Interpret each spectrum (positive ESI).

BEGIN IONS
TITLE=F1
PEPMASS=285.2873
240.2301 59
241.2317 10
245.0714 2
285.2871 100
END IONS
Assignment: C17H37N2O+; most likely C17H36N2O as [M+H]+. No structure assigned. This scan alone may not settle the call. (p = 0.87). Eluted at 4.7 min.
Candidates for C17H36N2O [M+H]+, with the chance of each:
  N-[3-(Dimethylamino)propyl]dodecanamide, CCCCCCCCCCCC(=O)NCCCN(C)C 11%
  N-[2-(dimethylamino)ethyl]tridecanamide, CCCCCCCCCCCCC(=O)NCCN(C)C 3%
  other 86%
Peak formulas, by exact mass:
  240.2301 C15H30NO+ (C2H7N lost)
  285.2871 C17H37N2O+ precursor

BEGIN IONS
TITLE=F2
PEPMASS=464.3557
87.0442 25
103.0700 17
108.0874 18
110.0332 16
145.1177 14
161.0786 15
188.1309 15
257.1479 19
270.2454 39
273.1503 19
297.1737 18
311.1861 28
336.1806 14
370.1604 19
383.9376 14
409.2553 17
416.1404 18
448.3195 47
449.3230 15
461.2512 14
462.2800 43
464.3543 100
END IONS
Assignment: Fragments with one fitting formula: 110.0332 C4H4N3O+, 87.0442 C4H7O2+. Eluted at 4.7 min.

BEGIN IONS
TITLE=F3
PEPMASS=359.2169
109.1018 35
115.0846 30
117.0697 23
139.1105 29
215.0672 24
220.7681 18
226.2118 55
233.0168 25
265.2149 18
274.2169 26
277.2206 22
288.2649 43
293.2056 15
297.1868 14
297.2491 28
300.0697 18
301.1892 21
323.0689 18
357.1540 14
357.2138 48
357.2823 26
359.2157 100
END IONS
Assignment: Best ion formula, uncertain: C20H32NaO4+. This scan alone may not settle the call. Eluted at 4.7 min.

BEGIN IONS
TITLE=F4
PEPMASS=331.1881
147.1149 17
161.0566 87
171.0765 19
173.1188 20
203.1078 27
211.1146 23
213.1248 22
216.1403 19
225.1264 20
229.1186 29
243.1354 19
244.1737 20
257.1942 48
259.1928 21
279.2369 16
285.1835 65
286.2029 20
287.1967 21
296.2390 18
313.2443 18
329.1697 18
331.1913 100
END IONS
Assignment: Ion formula C20H27O4+; adduct and structure open. This scan alone may not settle the call. Much of the strong signal is not assigned to this ion. Eluted at 4.7 min.

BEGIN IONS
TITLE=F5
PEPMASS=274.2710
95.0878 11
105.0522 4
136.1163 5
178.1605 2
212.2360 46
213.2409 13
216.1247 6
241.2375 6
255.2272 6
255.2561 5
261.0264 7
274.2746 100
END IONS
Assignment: Best ion formula, uncertain: C16H36NO2+. This scan alone may not settle the call. (p = 0.76). Eluted at 4.7 min.
Peak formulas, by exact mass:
  212.2360 C14H30N+ (C2H6O2 lost)
  274.2746 C16H36NO2+ precursor

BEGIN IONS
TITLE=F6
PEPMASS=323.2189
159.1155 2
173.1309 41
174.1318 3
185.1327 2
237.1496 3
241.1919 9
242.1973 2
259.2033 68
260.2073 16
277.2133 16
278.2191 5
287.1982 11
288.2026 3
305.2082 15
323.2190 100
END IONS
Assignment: Best ion formula, uncertain: C19H31O4+. (p = 0.79). Eluted at 4.8 min.
Peak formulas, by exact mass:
  173.1309 C13H17+
  237.1496 C14H21O3+ (C5H10O lost)
  241.1919 C18H25+ (CH6O4 lost)
  259.2033 C18H27O+ (CH2O2 + H2O lost)
  277.2133 C18H29O2+ (CH2O2 lost)
  287.1982 C19H27O2+ (2 H2O lost)
  305.2082 C19H29O3+ (H2O lost)
  323.2190 C19H31O4+ precursor

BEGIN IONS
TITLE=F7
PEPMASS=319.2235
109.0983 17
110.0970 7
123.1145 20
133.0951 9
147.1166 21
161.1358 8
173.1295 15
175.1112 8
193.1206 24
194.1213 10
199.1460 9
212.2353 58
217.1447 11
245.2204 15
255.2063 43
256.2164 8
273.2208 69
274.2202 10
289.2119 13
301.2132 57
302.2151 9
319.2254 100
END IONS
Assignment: Ion formula C20H31O3+; adduct and structure open. This scan alone may not settle the call. Eluted at 4.8 min.

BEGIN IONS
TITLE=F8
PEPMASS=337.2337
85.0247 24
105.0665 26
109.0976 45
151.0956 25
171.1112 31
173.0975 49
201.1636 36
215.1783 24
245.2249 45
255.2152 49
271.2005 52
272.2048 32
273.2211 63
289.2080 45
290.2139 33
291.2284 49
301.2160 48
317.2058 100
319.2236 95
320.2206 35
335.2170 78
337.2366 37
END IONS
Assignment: Ion formula C20H33O4+; adduct and structure open. This scan alone may not settle the call. Much of the strong signal is not assigned to this ion. Eluted at 4.8 min.

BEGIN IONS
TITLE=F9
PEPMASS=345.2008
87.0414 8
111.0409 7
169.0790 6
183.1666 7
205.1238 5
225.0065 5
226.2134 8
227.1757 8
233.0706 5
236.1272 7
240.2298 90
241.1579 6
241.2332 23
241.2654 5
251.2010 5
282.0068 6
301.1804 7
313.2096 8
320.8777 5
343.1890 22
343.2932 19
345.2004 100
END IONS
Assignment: Best ion formula, uncertain: C19H30NaO4+. This ion alone may not settle the call. Eluted at 4.8 min.

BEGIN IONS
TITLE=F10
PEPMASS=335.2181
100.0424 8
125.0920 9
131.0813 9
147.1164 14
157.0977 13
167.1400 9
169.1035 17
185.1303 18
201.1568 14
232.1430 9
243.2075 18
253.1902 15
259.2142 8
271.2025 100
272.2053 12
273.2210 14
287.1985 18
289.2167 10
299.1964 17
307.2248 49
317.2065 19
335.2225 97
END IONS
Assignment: C20H31O4+; most likely C20H30O4 as [M+H]+. No structure assigned. This scan alone may not settle the call. (p = 0.77). Eluted at 4.9 min.
Peak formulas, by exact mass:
  147.1164 C11H15+
  185.1303 C14H17+
  271.2025 C19H27O+ (CH2O2 + H2O lost)
  273.2210 C19H29O+ (CH2O3 lost)
  287.1985 C19H27O2+ (CH4O2 lost)
  289.2167 C19H29O2+ (CH2O2 lost)
  307.2248 C19H31O3+ (CO lost)
  335.2225 C20H31O4+ precursor

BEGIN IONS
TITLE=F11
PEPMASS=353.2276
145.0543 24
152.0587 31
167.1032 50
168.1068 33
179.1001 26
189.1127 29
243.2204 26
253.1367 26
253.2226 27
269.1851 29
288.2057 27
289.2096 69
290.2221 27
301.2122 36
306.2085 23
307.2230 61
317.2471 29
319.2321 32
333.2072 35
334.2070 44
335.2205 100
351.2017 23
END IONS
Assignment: Best ion formula, uncertain: C20H33O5+. This scan alone may not settle the call. Much of the strong signal is not assigned to this ion. Eluted at 4.9 min.

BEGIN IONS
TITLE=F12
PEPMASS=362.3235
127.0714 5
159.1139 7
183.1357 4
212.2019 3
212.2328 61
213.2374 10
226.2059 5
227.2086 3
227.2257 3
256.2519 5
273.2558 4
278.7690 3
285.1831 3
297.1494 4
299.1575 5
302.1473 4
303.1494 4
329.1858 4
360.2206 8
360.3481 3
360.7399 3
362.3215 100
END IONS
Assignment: Best ion formula, uncertain: C20H44NO4+. This scan alone may not settle the call. Eluted at 4.9 min.

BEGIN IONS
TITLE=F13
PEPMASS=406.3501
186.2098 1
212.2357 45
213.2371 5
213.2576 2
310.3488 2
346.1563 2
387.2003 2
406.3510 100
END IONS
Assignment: Best ion formula, uncertain: C22H48NO5+. This scan alone may not settle the call. (p = 0.52). Eluted at 4.9 min.
Candidates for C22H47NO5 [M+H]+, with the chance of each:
  CCCCCCCCCCCCN(CCO)CCOCCOCCOCCO 31%
  other 69%
Peak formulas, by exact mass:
  212.2357 C14H30N+
  406.3510 C22H48NO5+ precursor

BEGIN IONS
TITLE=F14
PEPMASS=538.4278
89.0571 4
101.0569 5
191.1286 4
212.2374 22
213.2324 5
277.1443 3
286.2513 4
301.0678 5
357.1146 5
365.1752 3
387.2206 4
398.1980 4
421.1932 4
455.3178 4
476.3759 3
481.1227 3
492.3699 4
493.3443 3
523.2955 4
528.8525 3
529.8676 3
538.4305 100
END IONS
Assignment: Best ion formula, uncertain: C28H60NO8+. This scan alone may not settle the call. Eluted at 5.0 min.

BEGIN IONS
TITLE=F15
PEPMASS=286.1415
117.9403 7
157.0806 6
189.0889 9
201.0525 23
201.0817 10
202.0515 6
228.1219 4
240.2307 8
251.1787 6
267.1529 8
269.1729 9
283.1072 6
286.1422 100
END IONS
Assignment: [M+H]+ of C17H19NO3; a weak lead is Piperine, O=C(C=CC=Cc1ccc2c(c1)OCO2)N1CCCCC1 or something close to it. Eluted at 5.0 min.

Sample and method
Organism or sample type: Homo sapiens
Instrument: maXis
Preparation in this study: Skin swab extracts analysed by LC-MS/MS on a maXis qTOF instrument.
Run details: material: skin swab extract
Data set: skin swabs
